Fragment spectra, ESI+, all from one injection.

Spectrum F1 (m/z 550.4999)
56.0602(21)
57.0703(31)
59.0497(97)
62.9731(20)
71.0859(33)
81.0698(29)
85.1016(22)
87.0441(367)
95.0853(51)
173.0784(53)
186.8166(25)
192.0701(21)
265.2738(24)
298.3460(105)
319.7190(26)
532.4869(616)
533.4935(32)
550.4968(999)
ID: By mass alone: 95.0853 C7H11+, 87.0441 C4H7O2+, 71.0859 C5H11+, 59.0497 C3H7O+, 57.0703 C4H9+. No formula scored well. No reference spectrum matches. RT 438 s.

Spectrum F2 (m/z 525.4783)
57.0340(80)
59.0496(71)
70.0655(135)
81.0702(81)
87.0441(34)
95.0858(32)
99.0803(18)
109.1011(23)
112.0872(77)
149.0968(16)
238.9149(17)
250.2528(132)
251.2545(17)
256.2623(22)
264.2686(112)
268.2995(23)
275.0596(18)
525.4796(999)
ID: By mass alone: 149.0968 C10H13O+, 109.1011 C8H13+, 95.0858 C7H11+, 87.0441 C4H7O2+, 81.0702 C6H9+, 70.0655 C4H8N+, 59.0496 C3H7O+, 57.0340 C3H5O+. Formula candidates: C35H61N2O+ (78% of fragment height). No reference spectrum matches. RT 438 s.

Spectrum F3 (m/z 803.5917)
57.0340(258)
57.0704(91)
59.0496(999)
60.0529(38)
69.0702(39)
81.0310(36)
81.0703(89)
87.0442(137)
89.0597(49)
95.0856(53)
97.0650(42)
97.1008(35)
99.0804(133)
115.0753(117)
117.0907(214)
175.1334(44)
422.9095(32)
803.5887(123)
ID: By mass alone: 95.0856 C7H11+, 87.0442 C4H7O2+, 81.0703 C6H9+, 59.0496 C3H7O+, 57.0704 C4H9+, 57.0340 C3H5O+. No formula scored well. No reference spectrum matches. RT 439 s.

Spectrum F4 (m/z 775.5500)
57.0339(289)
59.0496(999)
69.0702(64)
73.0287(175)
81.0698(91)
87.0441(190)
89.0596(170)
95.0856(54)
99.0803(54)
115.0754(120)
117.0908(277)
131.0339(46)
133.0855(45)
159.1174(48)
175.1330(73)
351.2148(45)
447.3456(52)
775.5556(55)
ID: By mass alone: 95.0856 C7H11+, 89.0596 C4H9O2+, 87.0441 C4H7O2+, 81.0698 C6H9+, 73.0287 C3H5O2+, 69.0702 C5H9+, 59.0496 C3H7O+, 57.0339 C3H5O+. No formula scored well. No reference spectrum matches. RT 440 s.

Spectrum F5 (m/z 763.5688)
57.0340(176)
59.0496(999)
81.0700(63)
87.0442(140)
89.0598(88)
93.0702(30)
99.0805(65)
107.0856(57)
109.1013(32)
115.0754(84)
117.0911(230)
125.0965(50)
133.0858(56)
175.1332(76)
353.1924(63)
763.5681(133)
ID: By mass alone: 117.0911 C6H13O2+, 107.0856 C8H11+, 99.0805 C6H11O+, 89.0598 C4H9O2+, 87.0442 C4H7O2+, 81.0700 C6H9+, 59.0496 C3H7O+, 57.0340 C3H5O+. No formula scored well. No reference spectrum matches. RT 440 s.

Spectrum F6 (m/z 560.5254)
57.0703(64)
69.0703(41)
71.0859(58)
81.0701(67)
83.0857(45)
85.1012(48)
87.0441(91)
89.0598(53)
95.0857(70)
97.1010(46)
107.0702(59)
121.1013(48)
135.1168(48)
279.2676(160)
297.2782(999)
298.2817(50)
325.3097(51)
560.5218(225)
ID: Formula candidates: C33H70NO5+ (92% of fragment height). The first would be C33H66O5 as [M+NH4]+. If C33H70NO5+: main product ions: 297.2782 C19H37O2+, 279.2676 C19H35O+, 135.1168 C10H15+, 107.0702 C4H11O3+, 97.1010 C7H13+, 95.0857 C7H11+, 87.0441 C4H7O2+, 85.1012 C6H13+, 83.0857 C6H11+, 81.0701 C6H9+, 71.0859 C5H11+, 69.0703 C5H9+, 57.0703 C4H9+. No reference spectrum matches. RT 440 s.

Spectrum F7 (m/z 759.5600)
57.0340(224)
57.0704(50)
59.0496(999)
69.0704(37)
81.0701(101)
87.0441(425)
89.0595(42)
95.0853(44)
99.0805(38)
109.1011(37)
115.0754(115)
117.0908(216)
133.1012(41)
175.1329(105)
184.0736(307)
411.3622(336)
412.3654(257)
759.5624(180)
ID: By mass alone: 115.0754 C6H11O2+, 87.0441 C4H7O2+, 81.0701 C6H9+, 59.0496 C3H7O+, 57.0340 C3H5O+. Formula candidates: C40H80NaO11+ (97% of fragment height). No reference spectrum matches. RT 441 s.

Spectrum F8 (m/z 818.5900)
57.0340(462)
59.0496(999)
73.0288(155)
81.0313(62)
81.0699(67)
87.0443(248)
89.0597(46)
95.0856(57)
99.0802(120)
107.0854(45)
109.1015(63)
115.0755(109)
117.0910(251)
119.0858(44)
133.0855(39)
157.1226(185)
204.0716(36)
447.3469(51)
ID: By mass alone: 157.1226 C9H17O2+, 115.0755 C6H11O2+, 109.1015 C8H13+, 95.0856 C7H11+, 87.0443 C4H7O2+, 81.0699 C6H9+, 73.0288 C3H5O2+, 59.0496 C3H7O+, 57.0340 C3H5O+. No formula scored well. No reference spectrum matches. RT 442 s.

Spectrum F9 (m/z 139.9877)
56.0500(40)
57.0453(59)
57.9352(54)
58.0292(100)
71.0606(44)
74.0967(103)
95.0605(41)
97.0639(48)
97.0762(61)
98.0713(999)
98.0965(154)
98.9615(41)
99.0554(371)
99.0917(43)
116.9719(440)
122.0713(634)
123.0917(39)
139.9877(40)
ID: Reads as inorganic or metal-containing ion. A better scan would help confirm this. Estimated probability 0.78. RT 442 s.

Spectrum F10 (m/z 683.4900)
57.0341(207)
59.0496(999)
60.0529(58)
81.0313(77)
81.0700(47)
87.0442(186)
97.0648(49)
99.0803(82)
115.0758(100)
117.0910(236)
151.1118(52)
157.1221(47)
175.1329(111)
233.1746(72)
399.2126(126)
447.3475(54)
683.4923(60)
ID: By mass alone: 151.1118 C10H15O+, 115.0758 C6H11O2+, 87.0442 C4H7O2+, 59.0496 C3H7O+, 57.0341 C3H5O+. Formula candidates: C42H67O7+ (86% of fragment height). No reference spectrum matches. RT 443 s.

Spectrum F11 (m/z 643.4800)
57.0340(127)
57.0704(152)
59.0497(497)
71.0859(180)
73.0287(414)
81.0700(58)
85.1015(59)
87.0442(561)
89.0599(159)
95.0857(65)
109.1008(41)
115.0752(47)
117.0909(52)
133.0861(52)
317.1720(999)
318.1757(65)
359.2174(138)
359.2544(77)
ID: C32H68NO11+; most likely C32H64O11 as [M+NH4]+. No structure assigned. The selected precursor is its M+1 isotope peak. Estimated probability 0.72. RT 443 s.

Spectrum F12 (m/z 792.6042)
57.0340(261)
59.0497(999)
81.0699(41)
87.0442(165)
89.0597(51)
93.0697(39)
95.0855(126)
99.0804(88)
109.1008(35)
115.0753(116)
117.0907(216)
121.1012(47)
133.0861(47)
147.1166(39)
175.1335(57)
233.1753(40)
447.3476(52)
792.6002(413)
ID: By mass alone: 95.0855 C7H11+, 89.0597 C4H9O2+, 87.0442 C4H7O2+, 59.0497 C3H7O+, 57.0340 C3H5O+. No formula scored well. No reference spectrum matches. RT 445 s.

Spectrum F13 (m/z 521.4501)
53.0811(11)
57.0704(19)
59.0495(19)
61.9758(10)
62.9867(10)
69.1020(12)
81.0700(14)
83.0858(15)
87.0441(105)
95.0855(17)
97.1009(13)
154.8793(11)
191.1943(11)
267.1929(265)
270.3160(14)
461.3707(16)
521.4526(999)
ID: By mass alone: 95.0855 C7H11+, 87.0441 C4H7O2+, 83.0858 C6H11+, 81.0700 C6H9+, 59.0495 C3H7O+, 57.0704 C4H9+. Formula candidates: C28H61N2O6+ (75% of fragment height). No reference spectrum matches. RT 445 s.

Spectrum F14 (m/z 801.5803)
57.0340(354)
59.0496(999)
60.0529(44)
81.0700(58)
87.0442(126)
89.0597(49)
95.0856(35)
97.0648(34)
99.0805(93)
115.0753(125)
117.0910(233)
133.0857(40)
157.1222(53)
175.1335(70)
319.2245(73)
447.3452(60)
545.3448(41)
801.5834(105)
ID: By mass alone: 99.0805 C6H11O+, 87.0442 C4H7O2+, 81.0700 C6H9+, 59.0496 C3H7O+, 57.0340 C3H5O+. No formula scored well. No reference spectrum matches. RT 446 s.

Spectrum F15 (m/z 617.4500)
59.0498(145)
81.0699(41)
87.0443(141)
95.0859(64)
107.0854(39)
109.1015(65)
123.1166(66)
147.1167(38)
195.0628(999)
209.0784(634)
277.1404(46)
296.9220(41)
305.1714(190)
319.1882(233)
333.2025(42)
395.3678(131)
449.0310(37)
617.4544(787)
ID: By mass alone: 123.1166 C9H15+, 109.1015 C8H13+, 95.0859 C7H11+, 87.0443 C4H7O2+, 59.0498 C3H7O+. No formula scored well. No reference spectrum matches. RT 446 s.

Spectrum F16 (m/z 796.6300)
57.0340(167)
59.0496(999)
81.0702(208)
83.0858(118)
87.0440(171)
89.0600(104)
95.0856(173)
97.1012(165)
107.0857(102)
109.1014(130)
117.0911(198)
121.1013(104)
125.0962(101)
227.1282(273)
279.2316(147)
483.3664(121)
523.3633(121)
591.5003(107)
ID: By mass alone: 117.0911 C6H13O2+, 109.1014 C8H13+, 107.0857 C8H11+, 97.1012 C7H13+, 95.0856 C7H11+, 89.0600 C4H9O2+, 87.0440 C4H7O2+, 83.0858 C6H11+, 81.0702 C6H9+, 59.0496 C3H7O+, 57.0340 C3H5O+. No formula scored well. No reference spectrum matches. RT 449 s.

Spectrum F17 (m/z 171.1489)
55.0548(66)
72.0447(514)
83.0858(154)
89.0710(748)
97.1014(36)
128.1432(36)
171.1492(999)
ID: C9H19N2O+; most likely C9H18N2O as [M+H]+. No structure assigned. Estimated probability 0.89. RT 449 s.
Ranked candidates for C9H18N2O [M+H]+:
- 3-Cyclohexyl-1,1-dimethylurea, CN(C)C(=O)NC1CCCCC1 (28%)
- other (72%)
Fragment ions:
- 55.0548 C4H7+
- 72.0447 C3H6NO+
- 83.0858 C6H11+
- 89.0710 C3H9N2O+
- 97.1014 C7H13+
- 128.1432 C8H18N+
- 171.1492 precursor

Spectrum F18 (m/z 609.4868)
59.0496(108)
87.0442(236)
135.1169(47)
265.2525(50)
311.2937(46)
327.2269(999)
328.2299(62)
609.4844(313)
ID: Ion formula probably C38H66NaO4+. This ion alone may not settle the call. RT 449 s.

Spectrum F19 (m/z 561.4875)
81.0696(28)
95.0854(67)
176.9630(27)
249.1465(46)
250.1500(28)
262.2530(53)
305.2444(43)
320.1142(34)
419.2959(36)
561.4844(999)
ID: Ion formula probably C36H65O4+. RT 450 s.

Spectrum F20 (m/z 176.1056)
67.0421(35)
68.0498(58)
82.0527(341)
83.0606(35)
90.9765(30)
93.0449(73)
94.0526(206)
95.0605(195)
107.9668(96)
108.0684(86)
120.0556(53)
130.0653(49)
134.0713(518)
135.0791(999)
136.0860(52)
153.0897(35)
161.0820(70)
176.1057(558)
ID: By mass alone: 120.0556 C6H6N3+, 68.0498 C4H6N+. No formula scored well. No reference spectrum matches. RT 450 s.

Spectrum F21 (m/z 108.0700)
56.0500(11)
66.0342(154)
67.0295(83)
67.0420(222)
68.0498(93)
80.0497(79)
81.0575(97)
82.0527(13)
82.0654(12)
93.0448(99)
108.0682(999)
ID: By mass alone: 93.0448 C5H5N2+, 80.0497 C5H6N+, 68.0498 C4H6N+, 67.0295 C3H3N2+, 66.0342 C4H4N+. No formula scored well. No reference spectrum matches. RT 450 s.

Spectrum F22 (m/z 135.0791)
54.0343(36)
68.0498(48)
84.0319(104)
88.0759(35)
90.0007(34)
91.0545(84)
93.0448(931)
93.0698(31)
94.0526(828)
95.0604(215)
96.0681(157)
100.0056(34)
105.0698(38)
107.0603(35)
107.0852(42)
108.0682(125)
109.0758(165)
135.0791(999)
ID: Mass differences fit HCN to 108.0682. By mass alone: 95.0604 C5H7N2+, 93.0448 C5H5N2+, 91.0545 C7H7+, 68.0498 C4H6N+. No formula scored well. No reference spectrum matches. RT 451 s.

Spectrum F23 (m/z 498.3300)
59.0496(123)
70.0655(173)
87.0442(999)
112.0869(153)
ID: Ion formula probably C23H48NO10+. A better scan would help confirm this. Estimated probability 0.71. RT 452 s.
Fragment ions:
- 59.0496 C3H7O+
- 87.0442 C4H7O2+

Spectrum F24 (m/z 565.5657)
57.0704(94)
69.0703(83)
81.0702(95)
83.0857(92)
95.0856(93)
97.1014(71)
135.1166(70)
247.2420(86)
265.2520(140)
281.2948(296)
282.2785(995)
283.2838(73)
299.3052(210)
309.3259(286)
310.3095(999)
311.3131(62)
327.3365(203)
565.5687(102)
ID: Likely N-[2-(hexadecanoylamino)ethyl]octadecanamide, CCCCCCCCCCCCCCCCCC(=O)NCCNC(=O)CCCCCCCCCCCCCCC or a close isomer (C36H72N2O2, [M+H]+). Estimated probability 0.71. RT 453 s.
Ranked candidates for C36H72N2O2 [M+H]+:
- N-[2-(hexadecanoylamino)ethyl]octadecanamide, CCCCCCCCCCCCCCCCCC(=O)NCCNC(=O)CCCCCCCCCCCCCCC (71%)
- other (29%)
Fragment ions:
- 57.0704 C4H9+
- 69.0703 C5H9+
- 81.0702 C6H9+
- 83.0857 C6H11+
- 95.0856 C7H11+
- 97.1014 C7H13+
- 135.1166 C10H15+
- 247.2420 C18H31+
- 265.2520 C18H33O+
- 281.2948 C18H37N2+
- 282.2785 C18H36NO+
- 299.3052 C18H39N2O+
- 309.3259 C20H41N2+
- 310.3095 C20H40NO+
- 327.3365 C20H43N2O+
- 565.5687 precursor

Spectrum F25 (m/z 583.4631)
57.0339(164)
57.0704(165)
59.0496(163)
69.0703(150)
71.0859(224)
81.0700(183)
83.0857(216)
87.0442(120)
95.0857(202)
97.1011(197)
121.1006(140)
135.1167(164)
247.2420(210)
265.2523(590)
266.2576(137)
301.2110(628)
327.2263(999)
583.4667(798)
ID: By mass alone: 135.1167 C10H15+, 97.1011 C7H13+, 95.0857 C7H11+, 87.0442 C4H7O2+, 83.0857 C6H11+, 81.0700 C6H9+, 71.0859 C5H11+, 69.0703 C5H9+, 59.0496 C3H7O+, 57.0704 C4H9+, 57.0339 C3H5O+. No formula scored well. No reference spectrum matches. RT 453 s.

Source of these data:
Species: Homo sapiens
Mass spectrometer: Q Exactive
Preparation in this study: Dry swabs extracted with ethanol-water (9:1) or methanol for urine, with sulfa drug internal standards; reverse-phase C18 LC-MS, positive electrospray, Q Exactive.
Method: C18 positive ESI, Q Exactive
Clinical group: healthy
Material: anal region
Extract: ethanol-water (9:1)
Study: Amerindians UrbanizationGradient
